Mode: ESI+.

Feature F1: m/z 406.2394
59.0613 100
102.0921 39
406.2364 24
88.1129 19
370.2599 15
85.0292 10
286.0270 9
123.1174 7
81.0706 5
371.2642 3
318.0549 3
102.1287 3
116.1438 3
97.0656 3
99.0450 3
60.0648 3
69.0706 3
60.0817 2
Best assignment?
Tentative composition C17H37NNaO8+. This ion alone may not settle the call. Some main peaks are unassigned, so the spectrum may be mixed. Eluted at 114 s.

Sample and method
Organism or sample type: Homo sapiens
Acquired on: Q-Exactive
Preparation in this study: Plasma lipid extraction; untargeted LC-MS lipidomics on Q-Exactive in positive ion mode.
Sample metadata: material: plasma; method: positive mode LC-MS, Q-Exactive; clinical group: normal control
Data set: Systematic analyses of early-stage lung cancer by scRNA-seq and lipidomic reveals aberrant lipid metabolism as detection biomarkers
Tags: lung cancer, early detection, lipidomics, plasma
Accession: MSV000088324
